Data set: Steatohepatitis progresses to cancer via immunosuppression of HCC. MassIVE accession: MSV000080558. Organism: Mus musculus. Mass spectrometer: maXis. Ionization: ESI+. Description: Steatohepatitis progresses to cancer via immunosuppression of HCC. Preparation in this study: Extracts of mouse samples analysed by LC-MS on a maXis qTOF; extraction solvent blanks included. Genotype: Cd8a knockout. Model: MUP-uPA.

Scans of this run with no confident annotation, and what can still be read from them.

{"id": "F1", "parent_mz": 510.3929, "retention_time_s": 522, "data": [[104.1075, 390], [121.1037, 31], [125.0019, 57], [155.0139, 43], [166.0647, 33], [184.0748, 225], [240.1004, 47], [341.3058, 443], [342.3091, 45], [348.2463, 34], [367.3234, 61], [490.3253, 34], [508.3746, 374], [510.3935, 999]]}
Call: Tentatively the lipid LPC O-18:0 (C26H56NO6P, [M+H]+). Confidence 0.60.

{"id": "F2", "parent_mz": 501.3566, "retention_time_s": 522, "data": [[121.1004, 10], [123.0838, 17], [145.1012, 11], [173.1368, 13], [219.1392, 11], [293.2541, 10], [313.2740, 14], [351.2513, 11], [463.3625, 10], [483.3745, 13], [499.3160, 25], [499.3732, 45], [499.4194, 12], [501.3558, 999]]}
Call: Best ion formula, uncertain: C29H50NaO5+. Another ion of the same compound would help confirm this.

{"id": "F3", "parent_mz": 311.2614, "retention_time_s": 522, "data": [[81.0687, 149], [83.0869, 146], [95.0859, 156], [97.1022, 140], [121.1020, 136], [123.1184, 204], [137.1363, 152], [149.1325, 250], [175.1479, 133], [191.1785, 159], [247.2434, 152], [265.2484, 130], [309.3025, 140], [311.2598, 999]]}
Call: Main product ions: 247.2434 C18H31+, 149.1325 C11H17+, 123.1184 C9H15+, 95.0859 C7H11+. Best ion formula, uncertain: C19H35O3+.

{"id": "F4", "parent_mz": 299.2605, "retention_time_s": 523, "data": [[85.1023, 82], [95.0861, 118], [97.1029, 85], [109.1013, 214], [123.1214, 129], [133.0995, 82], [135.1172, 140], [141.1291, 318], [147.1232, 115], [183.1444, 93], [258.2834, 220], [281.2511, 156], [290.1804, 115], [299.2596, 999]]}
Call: Peaks explained: 281.2511 C18H33O2+, 141.1291 C9H17O+, 109.1013 C8H13+. Best ion formula, uncertain: C18H35O3+.

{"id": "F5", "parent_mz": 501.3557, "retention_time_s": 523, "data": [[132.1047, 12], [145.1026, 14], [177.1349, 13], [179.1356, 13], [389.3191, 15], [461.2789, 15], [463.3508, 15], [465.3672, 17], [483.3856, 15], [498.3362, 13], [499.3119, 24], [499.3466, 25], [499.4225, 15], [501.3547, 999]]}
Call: The ion is C29H50NaO5+. Another ion of the same compound would help confirm this.

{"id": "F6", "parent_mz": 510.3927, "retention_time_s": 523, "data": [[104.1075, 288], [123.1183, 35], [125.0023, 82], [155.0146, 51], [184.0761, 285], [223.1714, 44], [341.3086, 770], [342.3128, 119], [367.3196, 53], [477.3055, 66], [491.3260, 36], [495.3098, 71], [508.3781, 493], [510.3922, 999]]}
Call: Tentatively the lipid LPC O-18:0 (C26H56NO6P, [M+H]+). Confidence 0.59.

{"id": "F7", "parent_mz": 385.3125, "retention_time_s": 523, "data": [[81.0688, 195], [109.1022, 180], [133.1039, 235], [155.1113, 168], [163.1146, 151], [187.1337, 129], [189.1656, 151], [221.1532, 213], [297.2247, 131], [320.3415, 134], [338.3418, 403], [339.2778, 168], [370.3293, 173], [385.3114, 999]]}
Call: Best ion formula, uncertain: C26H41O2+. This scan alone may not settle the call.

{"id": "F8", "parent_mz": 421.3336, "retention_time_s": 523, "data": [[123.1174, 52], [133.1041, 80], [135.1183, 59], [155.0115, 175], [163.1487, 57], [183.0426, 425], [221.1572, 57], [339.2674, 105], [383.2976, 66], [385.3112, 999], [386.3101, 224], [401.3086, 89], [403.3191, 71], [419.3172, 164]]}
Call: Main product ions: 385.3112 C26H41O2+, 339.2674 C24H35O+. Likely formula C26H44O4 ([M+H]+, ion C26H45O4+). Class: Steroids and steroid derivatives. Confidence 0.89.
Possible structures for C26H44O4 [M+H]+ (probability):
- Obeticholic acid, CCC1C(O)C2C3CCC(C(C)CCC(=O)O)C3(C)CCC2C2(C)CCC(O)CC12 17%
- CCOC(=O)CCC(C)C1CCC2C3CCC4CC(O)CCC4(C)C3CC(O)C12C 13%
- COC(=O)CCC(C)C1CCC2C3C(C)CC4CC(O)CCC4(C)C3CC(O)C12C 7%
- CC(CC(C)C1CCC2C3C(O)C(C)C4CC(O)CCC4(C)C3CCC12C)C(=O)O 5%
- COC(=O)CCC(C)C1CCC2C3C(CCC12C)C1(C)CCC(O)CC1CC3(C)O 5%
- something else 53%

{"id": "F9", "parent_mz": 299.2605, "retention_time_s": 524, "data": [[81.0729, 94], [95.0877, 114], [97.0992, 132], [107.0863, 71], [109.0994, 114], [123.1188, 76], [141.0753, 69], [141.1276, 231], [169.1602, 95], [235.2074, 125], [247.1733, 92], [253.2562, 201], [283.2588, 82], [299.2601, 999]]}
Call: Best ion formula, uncertain: C18H35O3+.

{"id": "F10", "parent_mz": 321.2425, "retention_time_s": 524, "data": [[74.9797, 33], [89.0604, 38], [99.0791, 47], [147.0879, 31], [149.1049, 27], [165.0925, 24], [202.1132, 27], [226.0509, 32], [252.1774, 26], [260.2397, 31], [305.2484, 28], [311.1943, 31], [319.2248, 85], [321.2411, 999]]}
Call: Best ion formula, uncertain: C20H33O3+. This scan alone may not settle the call.

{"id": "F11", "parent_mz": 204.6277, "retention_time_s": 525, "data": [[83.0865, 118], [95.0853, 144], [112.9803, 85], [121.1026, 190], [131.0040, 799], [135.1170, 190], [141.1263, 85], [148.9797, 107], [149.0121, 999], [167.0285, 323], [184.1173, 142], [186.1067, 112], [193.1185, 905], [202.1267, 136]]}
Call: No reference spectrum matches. No formula scored well.

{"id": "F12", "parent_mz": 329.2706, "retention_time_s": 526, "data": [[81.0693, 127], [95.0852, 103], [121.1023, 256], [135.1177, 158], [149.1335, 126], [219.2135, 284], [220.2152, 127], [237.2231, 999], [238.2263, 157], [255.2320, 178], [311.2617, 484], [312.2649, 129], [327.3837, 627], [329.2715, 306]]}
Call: Probably MG 16:1, C19H36O4, as [M+H]+. Confidence 0.77.

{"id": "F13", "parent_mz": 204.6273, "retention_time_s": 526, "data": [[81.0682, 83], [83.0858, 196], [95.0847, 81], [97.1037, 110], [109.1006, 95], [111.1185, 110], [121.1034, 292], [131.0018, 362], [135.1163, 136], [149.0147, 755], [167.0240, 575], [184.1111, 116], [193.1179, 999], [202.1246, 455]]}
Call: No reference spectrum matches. No formula scored well.

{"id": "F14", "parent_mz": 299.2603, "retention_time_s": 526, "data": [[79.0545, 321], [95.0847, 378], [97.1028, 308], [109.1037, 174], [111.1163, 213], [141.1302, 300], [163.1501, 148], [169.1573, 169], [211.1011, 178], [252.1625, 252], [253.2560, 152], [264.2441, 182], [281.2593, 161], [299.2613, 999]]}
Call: Peaks explained: 141.1302 C9H17O+, 111.1163 C8H15+, 109.1037 C8H13+, 97.1028 C7H13+, 95.0847 C7H11+, 79.0545 C6H7+. Best ion formula, uncertain: C18H35O3+.

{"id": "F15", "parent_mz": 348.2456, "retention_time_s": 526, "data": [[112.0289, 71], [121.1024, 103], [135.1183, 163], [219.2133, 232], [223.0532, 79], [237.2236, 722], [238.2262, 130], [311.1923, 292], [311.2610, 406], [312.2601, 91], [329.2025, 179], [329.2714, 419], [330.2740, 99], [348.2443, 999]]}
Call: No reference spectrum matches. No formula scored well. Low-mass fragments fit 135.1183 C10H15+.
